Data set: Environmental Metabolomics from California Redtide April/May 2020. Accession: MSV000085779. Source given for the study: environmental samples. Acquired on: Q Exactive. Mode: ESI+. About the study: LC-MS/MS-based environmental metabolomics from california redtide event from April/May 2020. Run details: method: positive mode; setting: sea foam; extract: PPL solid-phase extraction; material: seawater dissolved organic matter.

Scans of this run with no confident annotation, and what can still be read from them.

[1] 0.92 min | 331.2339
strong (>30%): 84.0814 [C5H10N+] 129.1023 [C6H13N2O+] 331.2337 [C15H31N4O4+ precursor]
medium (5-30%): 84.0450 [C4H6NO+] 86.0970 [C5H12N+] 101.1077 [C5H13N2+] 130.0500 [C5H8NO3+] 143.1179 [C7H15N2O+] 147.0764 [C5H11N2O3+] 155.1179 [C8H15N2O+] 157.1336 [C8H17N2O+] 161.0922 [C6H13N2O3+] 171.1128 [C8H15N2O2+] 171.1491 [C9H19N2O+] 200.1393 [C9H18N3O2+] 218.1498 [C9H20N3O3+]
weak (<5%): 102.0553 [C4H8NO2+] 116.0708 130.0863 143.0815 147.1128 183.1127 [C9H15N2O2+]
Interpretation: [M+H]+ of C15H30N4O4; a weak lead is Lys-Ala-Leu, CC(C)CC(NC(=O)C(C)NC(=O)C(N)CCCCN)C(=O)O or something close to it. Estimated probability 0.52.
Possible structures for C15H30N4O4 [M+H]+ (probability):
- Lys-Ala-Ile, CCC(C)C(NC(=O)C(C)NC(=O)C(N)CCCCN)C(=O)O, p=0.30
- Lys-Ala-Leu, CC(C)CC(NC(=O)C(C)NC(=O)C(N)CCCCN)C(=O)O, p=0.12
- Lys-Ile-Ala, CCC(C)C(NC(=O)C(N)CCCCN)C(=O)NC(C)C(=O)O, p=0.05
- other, p=0.53

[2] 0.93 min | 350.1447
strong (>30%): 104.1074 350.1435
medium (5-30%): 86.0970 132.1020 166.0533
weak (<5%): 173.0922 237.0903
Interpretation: By mass alone: 132.1020 C6H14NO2+, 104.1074 C5H14NO+, 86.0970 C5H12N+. Possible markers: 104.1074 (choline). Candidate ion formulas, none certain: C15H28NO4S2+ 0.19.

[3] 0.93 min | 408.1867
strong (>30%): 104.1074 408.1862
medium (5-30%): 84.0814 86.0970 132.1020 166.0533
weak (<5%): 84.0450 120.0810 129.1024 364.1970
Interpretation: By mass alone: 132.1020 C6H14NO2+, 104.1074 C5H14NO+, 86.0970 C5H12N+, 84.0814 C5H10N+. Possible markers: 104.1074 (choline).

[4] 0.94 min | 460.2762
strong (>30%): 84.0814 [C5H10N+] 86.0970 [C5H12N+] 129.1024 [C6H13N2O+] 460.2799 [C20H38N5O7+ precursor]
medium (5-30%): 84.0451 [C4H6NO+] 102.0555 [C4H8NO2+] 104.1074 [C5H14NO+] 116.0709 [C5H10NO2+] 130.0500 [C5H8NO3+] 130.0865 [C6H12NO2+] 147.0765 [C5H11N2O3+] 147.1129 [C6H15N2O2+] 148.0605 [C5H10NO4+] 157.1337 [C8H17N2O+] 169.0972 [C8H13N2O2+] 173.0923 [C7H13N2O3+] 187.1078 [C8H15N2O3+] 215.1031 [C9H15N2O4+] 217.1186 [C9H17N2O4+] 240.1343 [C11H18N3O3+] 246.1811 [C11H24N3O3+] 258.1452 [C11H20N3O4+]
Interpretation: Likely formula C20H37N5O7 ([M+H]+, ion C20H38N5O7+). Estimated probability 0.82.

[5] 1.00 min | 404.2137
strong (>30%): 84.0450 [C4H6NO+] 86.0970 [C5H12N+] 101.0714 [C4H9N2O+] 129.1024 [C6H13N2O+] 138.0550 [C7H8NO2+] 187.1441 [C9H19N2O2+] 216.0979 [C8H14N3O4+]
medium (5-30%): 84.0814 [C5H10N+] 87.0558 [C3H7N2O+] 104.1074 [C5H14NO+] 126.0552 [C6H8NO2+] 129.0659 [C5H9N2O2+] 133.0609 [C4H9N2O3+] 143.1178 [C7H15N2O+] 159.0764 [C6H11N2O3+] 173.0558 [C6H9N2O4+] 173.0920 [C7H13N2O3+] 173.1284 [C8H17N2O2+] 186.0880 [C7H12N3O3+] 190.0821 [C6H12N3O4+] 215.1389 [C10H19N2O3+] 386.2033 [C16H28N5O6+]
Interpretation: Likely formula C16H29N5O7 ([M+H]+, ion C16H30N5O7+). Estimated probability 0.78.

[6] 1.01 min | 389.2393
strong (>30%): 84.0813 [C5H10N+] 129.1023 [C6H13N2O+] 389.2393 [C17H33N4O6+ precursor]
medium (5-30%): 84.0449 [C4H6NO+] 86.0969 [C5H12N+] 101.1077 [C5H13N2+] 130.0499 [C5H8NO3+] 147.0763 [C5H11N2O3+] 148.0604 [C5H10NO4+] 197.1286 [C10H17N2O2+] 222.1235 240.1340 [C11H18N3O3+] 243.1336 [C11H19N2O4+] 247.1286 [C10H19N2O5+] 258.1444 [C11H20N3O4+]
weak (<5%): 100.1124 102.0553 [C4H8NO2+] 143.0815 213.1230 215.1389 241.1178 [C11H17N2O4+] 276.1547
Interpretation: Likely formula C17H32N4O6 ([M+H]+, ion C17H33N4O6+). Estimated probability 0.97.
Possible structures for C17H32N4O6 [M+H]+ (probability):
- Lys-Glu-Ile, CCC(C)C(NC(=O)C(CCC(=O)O)NC(=O)C(N)CCCCN)C(=O)O, p=0.08
- Lys-Glu-Leu, CC(C)CC(NC(=O)C(CCC(=O)O)NC(=O)C(N)CCCCN)C(=O)O, p=0.08
- other, p=0.84

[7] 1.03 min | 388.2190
strong (>30%): 84.0450 [C4H6NO+] 84.0813 [C5H10N+] 86.0970 [C5H12N+] 129.1023 [C6H13N2O+] 130.0500 [C5H8NO3+] 147.0764 [C5H11N2O3+] 157.1335 [C8H17N2O+] 196.1444 [C10H18N3O+] 197.1284 [C10H17N2O2+] 224.1393 [C11H18N3O2+] 370.2079 [C16H28N5O5+]
medium (5-30%): 83.0609 [C4H7N2+] 101.0713 [C4H9N2O+] 116.0709 [C5H10NO2+] 129.0659 [C5H9N2O2+] 133.0608 [C4H9N2O3+] 185.1284 [C9H17N2O2+] 187.0713 [C7H11N2O4+] 200.1029 [C8H14N3O3+] 204.0978 [C7H14N3O4+] 214.1549 [C10H20N3O2+] 242.1497 [C11H20N3O3+]
Interpretation: [M+H]+ of C16H29N5O6; a weak lead is Gln-Leu-Gln, CC(C)CC(NC(=O)C(N)CCC(N)=O)C(=O)NC(CCC(N)=O)C(=O)O or something close to it. Class: Polypeptides. Estimated probability 0.51.
Possible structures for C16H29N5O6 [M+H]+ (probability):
- Gln-Leu-Gln, CC(C)CC(NC(=O)C(N)CCC(N)=O)C(=O)NC(CCC(N)=O)C(=O)O, p=0.14
- other, p=0.86

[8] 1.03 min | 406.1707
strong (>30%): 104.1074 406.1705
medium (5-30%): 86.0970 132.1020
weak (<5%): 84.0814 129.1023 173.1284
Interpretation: By mass alone: 132.1020 C6H14NO2+, 104.1074 C5H14NO+, 86.0970 C5H12N+. Possible markers: 104.1074 (choline).

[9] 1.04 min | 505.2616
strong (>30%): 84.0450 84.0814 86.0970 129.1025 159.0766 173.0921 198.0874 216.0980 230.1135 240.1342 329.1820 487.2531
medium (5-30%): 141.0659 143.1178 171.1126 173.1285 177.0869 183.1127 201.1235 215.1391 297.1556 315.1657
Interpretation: Losses from the precursor: H2O to 487.2531. By mass alone: 173.1285 C8H17N2O2+, 173.0921 C7H13N2O3+, 171.1126 C8H15N2O2+, 159.0766 C6H11N2O3+, 143.1178 C7H15N2O+, 141.0659 C6H9N2O2+, 129.1025 C6H13N2O+, 86.0970 C5H12N+, 84.0814 C5H10N+, 84.0450 C4H6NO+. Possible markers: 86.0970 (leucine or isoleucine immonium), 84.0814 (lysine or pipecolate immonium), 84.0450 (glutamate or glutamine fragment). Candidate ion formulas, none certain: C20H37N6O9+ 0.09.

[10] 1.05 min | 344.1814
strong (>30%): 201.1234 [C9H17N2O3+] 229.1182 [C10H17N2O4+] 245.1131 [C10H17N2O5+] 344.1813 [C15H26N3O6+ precursor]
medium (5-30%): 84.0449 [C4H6NO+] 84.0813 [C5H10N+] 86.0970 [C5H12N+] 116.0709 [C5H10NO2+] 129.1024 [C6H13N2O+] 169.1335 [C9H17N2O+] 197.1285 [C10H17N2O2+]
weak (<5%): 89.0603 98.0607 102.0555 130.0500 133.0860 148.0604 [C5H10NO4+] 227.1024 326.1693
Interpretation: [M+H]+ of C15H25N3O6; a weak lead is Val-Glu-Pro, CC(C)C(N)C(=O)NC(CCC(=O)O)C(=O)N1CCCC1C(=O)O or something close to it. Estimated probability 0.50.
Possible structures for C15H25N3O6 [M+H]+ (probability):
- Val-Glu-Pro, CC(C)C(N)C(=O)NC(CCC(=O)O)C(=O)N1CCCC1C(=O)O, p=0.26
- other, p=0.74

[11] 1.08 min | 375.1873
strong (>30%): 84.0450 [C4H6NO+] 84.0814 [C5H10N+] 86.0970 [C5H12N+] 129.1024 [C6H13N2O+] 130.0500 [C5H8NO3+] 147.0764 [C5H11N2O3+]
medium (5-30%): 129.0660 [C5H9N2O2+] 133.0608 [C4H9N2O3+] 134.0449 [C4H8NO4+] 159.0764 [C6H11N2O3+] 171.1491 [C9H19N2O+] 183.1127 [C9H15N2O2+] 187.0716 [C7H11N2O4+] 196.1445 [C10H18N3O+] 197.1284 [C10H17N2O2+] 201.1233 [C9H17N2O3+] 209.0919 [C10H13N2O3+] 226.1186 [C10H16N3O3+] 229.1181 [C10H17N2O4+] 244.1284 262.1518 357.1758
Interpretation: [M+H]+ of C15H26N4O7; a weak lead is Ile-Asp-Gln, CCC(C)C(N)C(=O)NC(CC(=O)O)C(=O)NC(CCC(N)=O)C(=O)O or something close to it. Estimated probability 0.50.

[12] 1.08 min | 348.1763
strong (>30%): 86.0970 [C5H12N+] 187.1441 [C9H19N2O2+]
medium (5-30%): 84.0449 [C4H6NO+] 101.0714 [C4H9N2O+] 142.1226 [C8H16NO+] 143.1178 [C7H15N2O+] 148.0604 [C5H10NO4+] 173.1284 [C8H17N2O2+] 201.1233 [C9H17N2O3+] 215.1390 [C10H19N2O3+] 235.0924 [C8H15N2O6+]
weak (<5%): 102.0554 106.0502 [C3H8NO3+] 130.0499 197.1285 [C10H17N2O2+] 217.0817
Interpretation: [M+H]+ of C14H25N3O7; a weak lead is Ile-Thr-Asp, CCC(C)C(N)C(=O)NC(C(=O)NC(CC(=O)O)C(=O)O)C(C)O or something close to it. Class: Polypeptides. Estimated probability 0.51.

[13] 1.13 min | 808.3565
strong (>30%): 128.0708 [C6H10NO2+] 173.0921 [C7H13N2O3+]
medium (5-30%): 84.0450 [C4H6NO+] 126.0552 [C6H8NO2+] 138.0550 [C7H8NO2+] 144.0656 [C6H10NO3+] 239.1026 [C11H15N2O4+] 244.1291 [C10H18N3O4+] 284.1240 [C12H18N3O5+] 302.1345 [C12H20N3O6+] 333.1769 [C13H25N4O6+] 373.1716 445.1935 462.2197 516.2302 605.2775
weak (<5%): 116.0708 [C5H10NO2+] 147.0765 [C5H11N2O3+] 168.0655 [C8H10NO3+] 186.0761 301.1393 [C13H21N2O6+] 701.2988
Interpretation: [M+H]+ of C32H53N7O17; a weak lead is CC(=O)NC1C(O)OC(CO)C(O)C1OC(C)C(=O)NC(C)C(=O)NC(CCC(=O)NC(CCCC(N)C(=O)O)C(=O)NC(C)C(=O)NC(C)C(=O)O)C(=O)O or something close to it. Estimated probability 0.62.
Possible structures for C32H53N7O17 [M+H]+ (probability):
- CC(=O)NC1C(O)OC(CO)C(O)C1OC(C)C(=O)NC(C)C(=O)NC(CCC(=O)NC(CCCC(N)C(=O)O)C(=O)NC(C)C(=O)NC(C)C(=O)O)C(=O)O, p=0.62
- other, p=0.38

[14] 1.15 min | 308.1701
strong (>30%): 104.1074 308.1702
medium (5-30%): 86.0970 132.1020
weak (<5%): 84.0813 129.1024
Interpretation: By mass alone: 132.1020 C6H14NO2+, 104.1074 C5H14NO+, 86.0970 C5H12N+. Possible markers: 104.1074 (choline). Candidate ion formulas, none certain: C13H26NO7+ 0.90.

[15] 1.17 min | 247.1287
strong (>30%): 84.0449 [C4H6NO+] 118.0865 [C5H12NO2+ from *NC(C(=O)O)C(C)C] 184.0968 [C9H14NO3+]
medium (5-30%): 130.0499 [C5H8NO3+ from *C(=O)CCC(N)C(=O)O] 156.1019 [C8H14NO2+] 230.1022 [C10H16NO5+] 247.1295 [C10H19N2O5+ precursor]
weak (<5%): 102.0553 173.0744 229.1181
Interpretation: Likely gamma-glutamylvaline, CC(C)C(NC(=O)CCC(N)C(=O)O)C(=O)O (C10H18N2O5, [M+H]+). Class: Carboxylic acids and derivatives. Estimated probability 0.72.
Possible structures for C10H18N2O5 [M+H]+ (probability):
- gamma-glutamylvaline, CC(C)C(NC(=O)CCC(N)C(=O)O)C(=O)O, p=0.72
- 2-amino-5-[[(1S)-1-carboxybutyl]amino]-5-oxopentanoic acid, CCCC(NC(=O)CCC(N)C(=O)O)C(=O)O, p=0.08
- other, p=0.20

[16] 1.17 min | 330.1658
strong (>30%): 116.0709 [C5H10NO2+]
medium (5-30%): 84.0814 [C5H10N+] 86.0970 [C5H12N+] 129.1024 [C6H13N2O+] 169.0971 [C8H13N2O2+] 187.1077 [C8H15N2O3+] 196.0605 [C9H10NO4+] 215.1028 [C9H15N2O4+] 231.0976 [C9H15N2O5+]
weak (<5%): 84.0450 [C4H6NO+] 88.0399 130.0500 143.1180 171.0765 213.0869 271.0789
Interpretation: Likely Val-Asp-Pro, CC(C)C(N)C(=O)NC(CC(=O)O)C(=O)N1CCCC1C(=O)O or a close isomer (C14H23N3O6, [M+H]+). Class: Carboxylic acids and derivatives. Estimated probability 0.75.
Possible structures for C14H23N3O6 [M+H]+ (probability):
- Val-Asp-Pro, CC(C)C(N)C(=O)NC(CC(=O)O)C(=O)N1CCCC1C(=O)O, p=0.75
- other, p=0.25

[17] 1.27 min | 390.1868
strong (>30%): 84.0449 [C4H6NO+] 86.0969 [C5H12N+] 102.0554 [C4H8NO2+] 104.1074 [C5H14NO+] 130.0500 [C5H8NO3+] 148.0603 [C5H10NO4+] 197.1284 [C10H17N2O2+] 215.1390 [C10H19N2O3+]
medium (5-30%): 84.0813 [C5H10N+] 129.0659 [C5H9N2O2+] 132.1020 [C6H14NO2+] 170.1174 [C9H16NO2+] 225.1230 [C11H17N2O3+] 243.1337 [C11H19N2O4+] 259.0921 [C10H15N2O6+] 277.1693
weak (<5%): 87.1002 120.0810 129.1023 [C6H13N2O+] 241.0823 [C10H13N2O5+] 261.1443 276.1662
Interpretation: [M+H]+ of C16H27N3O8; a weak lead is Glu-Leu-Glu, CC(C)CC(NC(=O)C(N)CCC(=O)O)C(=O)NC(CCC(=O)O)C(=O)O or something close to it. Class: Polypeptides. Estimated probability 0.61.
Possible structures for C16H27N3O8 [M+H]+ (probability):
- Glu-Leu-Glu, CC(C)CC(NC(=O)C(N)CCC(=O)O)C(=O)NC(CCC(=O)O)C(=O)O, p=0.61
- Glu-Ile-Glu, CCC(C)C(NC(=O)C(N)CCC(=O)O)C(=O)NC(CCC(=O)O)C(=O)O, p=0.04
- other, p=0.35

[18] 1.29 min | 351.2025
strong (>30%): 84.0814 [C5H10N+] 129.1024 [C6H13N2O+] 351.2043 [C17H27N4O4+ precursor]
medium (5-30%): 101.1077 [C5H13N2+] 120.0810 [C8H10N+] 186.1237 [C8H16N3O2+]
weak (<5%): 141.1022 166.0863 169.0972 [C8H13N2O2+] 204.1344 [C8H18N3O3+] 334.1760
Interpretation: Likely Lys-Gly-Phe, NCCCCC(N)C(=O)NCC(=O)NC(Cc1ccccc1)C(=O)O or a close isomer (C17H26N4O4, [M+H]+). Class: Polypeptides. Estimated probability 0.74.
Possible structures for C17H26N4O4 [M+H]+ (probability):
- Lys-Gly-Phe, NCCCCC(N)C(=O)NCC(=O)NC(Cc1ccccc1)C(=O)O, p=0.74
- other, p=0.26

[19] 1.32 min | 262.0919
strong (>30%): 98.0605 [C5H8NO+] 116.0709 [C5H10NO2+] 144.0656 [C6H10NO3+]
medium (5-30%): 101.0237 [C4H5O3+ from *C(=O)CCC(=O)O] 138.0550 [C7H8NO2+] 152.0706 [C8H10NO2+] 162.0761 [C6H12NO4+ from *NC(CCCC(=O)O)C(=O)O] 180.0655 [C9H10NO3+] 198.0761 [C9H12NO4+] 216.0866 [C9H14NO5+] 244.0815 [C10H14NO6+]
weak (<5%): 84.0814 86.0970 [C5H12N+] 262.0918 [C10H16NO7+ precursor]
Interpretation: Likely 2-(3-carboxypropanoylamino)hexanedioic acid, O=C(O)CCCC(NC(=O)CCC(=O)O)C(=O)O (C10H15NO7, [M+H]+). Class: Carboxylic acids and derivatives. Estimated probability 0.74.
Possible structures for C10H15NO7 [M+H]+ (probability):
- 2-(3-carboxypropanoylamino)hexanedioic acid, O=C(O)CCCC(NC(=O)CCC(=O)O)C(=O)O, p=0.74
- other, p=0.26

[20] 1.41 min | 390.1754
strong (>30%): 86.0970 [C5H12N+] 104.1074 [C5H14NO+] 390.1758 [C17H28NO9+ precursor]
medium (5-30%): 84.0449 [C4H6NO+] 102.0554 [C4H8NO2+] 130.0500 [C5H8NO3+] 132.1020 [C6H14NO2+] 148.0604 [C5H10NO4+] 197.1286 215.1390 243.1338 259.0923
weak (<5%): 84.0813 129.0660 225.1231 241.0827
Interpretation: Ion formula probably C17H28NO9+. Estimated probability 0.57.

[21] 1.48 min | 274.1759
strong (>30%): 86.0970 [C5H12N+] 157.1336 [C8H17N2O+]
medium (5-30%): 161.0920 [C6H13N2O3+] 185.1284 [C9H17N2O2+]
weak (<5%): 84.0814 129.1024 174.0761 175.0796 203.1389
Interpretation: Likely formula C12H23N3O4 ([M+H]+, ion C12H24N3O4+). Estimated probability 0.99.
Possible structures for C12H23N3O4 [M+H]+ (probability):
- Ile-Ala-Ala, CCC(C)C(N)C(=O)NC(C)C(=O)NC(C)C(=O)O, p=0.13
- Leu-Ala-Ala, CC(C)CC(N)C(=O)NC(C)C(=O)NC(C)C(=O)O, p=0.07
- Ala-Ile-Ala, CCC(C)C(NC(=O)C(C)N)C(=O)NC(C)C(=O)O, p=0.05
- Ala-Leu-Ala, CC(C)CC(NC(=O)C(C)N)C(=O)NC(C)C(=O)O, p=0.03
- other, p=0.72

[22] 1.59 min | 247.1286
strong (>30%): 86.0970 [C5H12N+] 88.0399 [C3H6NO2+] 104.0532 116.0709 [C5H10NO2+] 132.1020 [C6H14NO2+] 141.1022 [C7H13N2O+] 166.0863 [C9H12NO2+] 201.1234 [C9H17N2O3+]
medium (5-30%): 98.0241 [C4H4NO2+] 110.0240 [C5H4NO2+] 142.1058 156.1020 [C8H14NO2+] 167.0897 183.1129 [C9H15N2O2+] 184.0967 [C9H14NO3+] 187.1077 [C8H15N2O3+] 188.1112 199.1078 [C9H15N2O3+] 212.0917 [C10H14NO4+] 213.0951 229.1181 [C10H17N2O4+] 247.1291 [C10H19N2O5+ precursor]
Interpretation: Likely formula C10H18N2O5 ([M+H]+, ion C10H19N2O5+). Class: Carboxylic acids and derivatives. Estimated probability 1.00.
Possible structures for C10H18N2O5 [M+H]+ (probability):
- Asp-Ile, CCC(C)C(NC(=O)C(N)CC(=O)O)C(=O)O, p=0.09
- aspartylleucine, CC(C)CC(NC(=O)C(N)CC(=O)O)C(=O)O, p=0.06
- other, p=0.85
